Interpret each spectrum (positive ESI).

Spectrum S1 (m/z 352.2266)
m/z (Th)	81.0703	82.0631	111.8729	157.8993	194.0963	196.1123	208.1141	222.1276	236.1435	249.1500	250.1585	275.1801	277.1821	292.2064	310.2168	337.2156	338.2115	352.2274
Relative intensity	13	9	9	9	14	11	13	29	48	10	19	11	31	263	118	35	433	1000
annotation	-	-	-	-	-	-	-	C16H16N+	C17H18N+	-	-	-	-	C21H26N+ loss of C2H4O2	C21H28NO+ loss of C2H2O	-	C22H28NO2+ loss of CH2	precursor
Annotation: C23H30NO2+; most likely C23H29NO2 as [M+H]+. No structure assigned. Confidence 0.77. Eluted at 676 s.

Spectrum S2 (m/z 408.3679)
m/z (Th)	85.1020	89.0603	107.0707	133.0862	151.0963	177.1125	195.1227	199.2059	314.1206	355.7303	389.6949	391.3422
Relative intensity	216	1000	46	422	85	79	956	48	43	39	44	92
annotation	C6H13+	-	C4H11O3+	-	C6H15O4+	-	C8H19O5+	C13H27O+	-	-	-	C22H47O5+ loss of NH3
Annotation: Tentatively 2-[2-[2-(2-tetradecoxyethoxy)ethoxy]ethoxy]ethanol, CCCCCCCCCCCCCCOCCOCCOCCOCCO or a related isomer (C22H46O5, [M+NH4]+). Class: Organooxygen compounds. Confidence 0.63. Eluted at 677 s.
Chance of each structure for C22H46O5 [M+NH4]+: 2-[2-[2-(2-tetradecoxyethoxy)ethoxy]ethoxy]ethanol, CCCCCCCCCCCCCCOCCOCCOCCOCCO (0.63) | not listed (0.37)

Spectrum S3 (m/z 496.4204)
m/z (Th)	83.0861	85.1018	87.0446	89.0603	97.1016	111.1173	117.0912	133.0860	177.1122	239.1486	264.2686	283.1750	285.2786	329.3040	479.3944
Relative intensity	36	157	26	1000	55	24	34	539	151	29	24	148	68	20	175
annotation	-	C6H13+	-	-	C7H13+	-	-	-	-	-	-	C12H27O7+	-	-	C26H55O7+ loss of NH3
Annotation: Tentatively 3,6,9,12,15,18-Hexaoxadotriacontan-1-ol, CCCCCCCCCCCCCCOCCOCCOCCOCCOCCOCCO or a related isomer (C26H54O7, [M+NH4]+). Class: Organooxygen compounds. Confidence 0.59. Eluted at 678 s.
Chance of each structure for C26H54O7 [M+NH4]+: 3,6,9,12,15,18-Hexaoxadotriacontan-1-ol, CCCCCCCCCCCCCCOCCOCCOCCOCCOCCOCCO (0.59) | not listed (0.41)

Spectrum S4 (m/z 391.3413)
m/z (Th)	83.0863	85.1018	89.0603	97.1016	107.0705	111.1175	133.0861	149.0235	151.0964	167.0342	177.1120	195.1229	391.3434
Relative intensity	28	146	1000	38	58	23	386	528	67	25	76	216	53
annotation	-	C6H13+	-	-	C4H11O3+	-	-	-	C6H15O4+	-	-	C8H19O5+	precursor
Annotation: [M+H]+ of C22H46O5; probably 2-[2-[2-(2-tetradecoxyethoxy)ethoxy]ethoxy]ethanol, CCCCCCCCCCCCCCOCCOCCOCCOCCO or a near isomer. Class: Organooxygen compounds. Confidence 0.71. Eluted at 679 s.
Chance of each structure for C22H46O5 [M+H]+: 2-[2-[2-(2-tetradecoxyethoxy)ethoxy]ethoxy]ethanol, CCCCCCCCCCCCCCOCCOCCOCCOCCO (0.71) | not listed (0.29)

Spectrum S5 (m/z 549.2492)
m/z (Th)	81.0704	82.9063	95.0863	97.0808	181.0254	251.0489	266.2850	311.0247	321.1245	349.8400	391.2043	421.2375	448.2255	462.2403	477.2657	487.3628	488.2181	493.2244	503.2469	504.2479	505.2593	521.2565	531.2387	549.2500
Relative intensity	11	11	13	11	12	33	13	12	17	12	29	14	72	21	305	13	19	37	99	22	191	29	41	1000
annotation	-	-	C7H11+	-	-	-	-	-	C19H17N2O3+	-	C24H27N2O3+	-	-	-	C31H33N4O+ loss of C2O3	-	-	C30H29N4O3+ loss of C3H4O	C32H31N4O2+ loss of CH2O2	-	-	C32H33N4O3+ loss of CO	C33H31N4O3+ loss of H2O	precursor
Annotation: Tentatively C=Cc1c(C)c2cc3nc4c5c6nc(cc7[nH]c(cc1[nH]2)c(C)c7CC)C(C)=C6C(=O)OC5(O)C(=O)CCC4C3C or a related isomer (C33H32N4O4, [M+H]+). Class: Tetrapyrroles and derivatives. Confidence 0.51. Eluted at 684 s.
Chance of each structure for C33H32N4O4 [M+H]+: C=Cc1c(C)c2cc3nc4c5c6nc(cc7[nH]c(cc1[nH]2)c(C)c7CC)C(C)=C6C(=O)OC5(O)C(=O)CCC4C3C (0.35) | C=CC1=C(C)c2cc3[nH]c(c4c5[nH]c(cc6nc(cc1n2)C(C)=C6CC)c(C)c5C(=O)OC4=O)C(CCC=O)C3C (in silico) (0.04) | not listed (0.61)

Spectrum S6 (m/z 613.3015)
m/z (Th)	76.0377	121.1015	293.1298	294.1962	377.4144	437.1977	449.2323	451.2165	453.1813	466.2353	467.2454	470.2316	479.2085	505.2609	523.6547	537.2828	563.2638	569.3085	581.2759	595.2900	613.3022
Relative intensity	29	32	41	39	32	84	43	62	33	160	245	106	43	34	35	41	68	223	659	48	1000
annotation	-	C9H13+	C18H17N2O2+	C19H24N3+	-	-	-	-	C28H25N2O4+	C26H32N3O5+	C29H31N4O2+	C25H32N3O6+	C29H27N4O3+	-	-	-	-	-	C34H37N4O5+ loss of CH4O	-	precursor
Annotation: C35H41N4O6+; most likely C35H40N4O6 as [M+H]+. No structure assigned. Class: Tetrapyrroles and derivatives. Confidence 0.74. Eluted at 684 s.
Chance of each structure for C35H40N4O6 [M+H]+: COC(C)c1c(C)c2cc3[nH]c(cc4nc(cc5nc(cc1[nH]2)C(C)=C5CCC(=O)O)C(CCC(=O)O)=C4C)c(C)c3C(C)O (0.28) | COC(C)c1c(C)c2cc3nc(cc4nc(cc5[nH]c(cc1[nH]2)c(C)c5C(C)O)C(C)=C4CCC(=O)O)C(CCC(=O)O)=C3C (0.11) | COC(C)C1=C(C)c2cc3nc(cc4[nH]c(cc5[nH]c(cc1n2)c(C)c5C(C)O)c(C)c4CCC(=O)O)C(CCC(=O)O)=C3C (0.10) | COC(C)C1=C(C)c2cc3[nH]c(cc4nc(cc5[nH]c(cc1n2)c(C)c5CCC(=O)O)C(CCC(=O)O)=C4C)c(C)c3C(C)O (0.06) | COC(C)c1c(C)c2cc3nc(cc4[nH]c(cc5nc(cc1[nH]2)C(C)=C5CCC(=O)O)c(CCC(=O)O)c4C)C(C)=C3C(C)O (0.04) | not listed (0.41)

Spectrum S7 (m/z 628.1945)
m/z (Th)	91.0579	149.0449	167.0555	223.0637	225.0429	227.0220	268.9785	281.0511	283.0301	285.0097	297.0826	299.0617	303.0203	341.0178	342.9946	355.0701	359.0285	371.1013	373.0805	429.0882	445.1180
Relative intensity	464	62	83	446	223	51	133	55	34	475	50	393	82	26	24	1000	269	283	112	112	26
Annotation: Reads as siloxane background ion. Confidence 0.95. Eluted at 689 s.

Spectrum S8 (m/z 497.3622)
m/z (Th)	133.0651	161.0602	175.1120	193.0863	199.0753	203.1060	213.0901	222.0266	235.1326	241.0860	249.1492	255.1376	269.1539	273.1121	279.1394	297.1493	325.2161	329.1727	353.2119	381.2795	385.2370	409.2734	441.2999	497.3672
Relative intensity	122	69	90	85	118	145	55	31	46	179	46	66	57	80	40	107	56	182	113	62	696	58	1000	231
annotation	C9H9O+	C10H9O2+	C12H15O+	C11H13O3+	C13H11O2+	-	-	-	-	C15H13O3+	C15H21O3+	-	C18H21O2+	C16H17O4+	-	C19H21O3+	C22H29O2+	-	C23H29O3+	C26H37O2+	-	C27H37O3+ loss of C5H12O	C28H41O4+ loss of C4H8	precursor
Annotation: Best ion formula, uncertain: C32H49O4+. Confidence 0.68. Eluted at 695 s.

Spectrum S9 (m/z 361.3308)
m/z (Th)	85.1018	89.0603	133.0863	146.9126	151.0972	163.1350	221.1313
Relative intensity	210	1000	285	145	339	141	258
annotation	C6H13+	-	-	-	C6H15O4+	-	-
Annotation: [M+H]+ of C21H44O4; probably 2-[2-(2-pentadecoxyethoxy)ethoxy]ethanol, CCCCCCCCCCCCCCCOCCOCCOCCO or a near isomer. Class: Organooxygen compounds. Confidence 0.72. Eluted at 696 s.
Chance of each structure for C21H44O4 [M+H]+: 2-[2-(2-pentadecoxyethoxy)ethoxy]ethanol, CCCCCCCCCCCCCCCOCCOCCOCCO (0.72) | not listed (0.28)

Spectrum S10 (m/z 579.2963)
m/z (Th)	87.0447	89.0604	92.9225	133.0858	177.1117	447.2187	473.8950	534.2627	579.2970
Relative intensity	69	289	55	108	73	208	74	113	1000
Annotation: Low-mass fragments fit 89.0604 C4H9O2+, 87.0447 C4H7O2+. No formula scored well. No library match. Eluted at 697 s.

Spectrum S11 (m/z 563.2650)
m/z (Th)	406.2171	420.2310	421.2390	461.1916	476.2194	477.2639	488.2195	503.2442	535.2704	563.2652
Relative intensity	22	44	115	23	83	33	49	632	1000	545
annotation	-	-	-	-	-	-	-	C32H31N4O2+ loss of C2H4O2	C33H35N4O3+ loss of CO	precursor
Annotation: Best ion formula, uncertain: C34H35N4O4+. Class: Tetrapyrroles and derivatives. Confidence 0.82. Eluted at 717 s.
Chance of each structure for C34H34N4O4 [M+H]+: C=CC1=C(C)c2cc3[nH]c(cc4nc(cc5[nH]c(cc1n2)c(C)c5CCC(=O)O)C(CCOC=O)=C4C)c(C)c3C=C (0.20) | not listed (0.80)

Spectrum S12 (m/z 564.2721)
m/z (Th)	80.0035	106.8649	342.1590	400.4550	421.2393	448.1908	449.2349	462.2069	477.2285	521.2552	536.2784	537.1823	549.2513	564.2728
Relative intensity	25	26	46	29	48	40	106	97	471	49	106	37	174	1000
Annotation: Neutral losses: CO to 536.2784. Ranked ion formulas (unconfirmed): C29H43NO8P+ (score 0.32, explains 81%). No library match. Eluted at 725 s.

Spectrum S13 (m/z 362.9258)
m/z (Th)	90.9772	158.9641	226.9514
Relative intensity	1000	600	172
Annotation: Likely salt cluster ion: C5H5O10Na6+. Confidence 0.94. Eluted at 740 s.

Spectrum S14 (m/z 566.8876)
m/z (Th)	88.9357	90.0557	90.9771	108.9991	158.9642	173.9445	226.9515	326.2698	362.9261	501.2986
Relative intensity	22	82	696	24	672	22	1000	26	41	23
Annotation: Reads as inorganic or metal-containing ion. Confidence 0.80. Eluted at 755 s.

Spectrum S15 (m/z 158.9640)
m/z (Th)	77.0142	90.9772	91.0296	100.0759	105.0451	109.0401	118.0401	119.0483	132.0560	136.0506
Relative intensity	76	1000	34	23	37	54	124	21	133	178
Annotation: No formula scored well. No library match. Eluted at 761 s.

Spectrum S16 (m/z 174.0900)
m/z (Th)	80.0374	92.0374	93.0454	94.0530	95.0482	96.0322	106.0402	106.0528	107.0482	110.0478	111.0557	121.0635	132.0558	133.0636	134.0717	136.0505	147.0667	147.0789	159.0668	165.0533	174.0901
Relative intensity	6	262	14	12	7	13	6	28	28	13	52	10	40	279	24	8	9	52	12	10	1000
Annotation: Neutral losses: HCN to 147.0789. Low-mass fragments fit 134.0717 C7H8N3+, 132.0558 C7H6N3+. No formula scored well. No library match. Eluted at 766 s.

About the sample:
Source given for the study: environmental samples
Instrument: Q Exactive
Preparation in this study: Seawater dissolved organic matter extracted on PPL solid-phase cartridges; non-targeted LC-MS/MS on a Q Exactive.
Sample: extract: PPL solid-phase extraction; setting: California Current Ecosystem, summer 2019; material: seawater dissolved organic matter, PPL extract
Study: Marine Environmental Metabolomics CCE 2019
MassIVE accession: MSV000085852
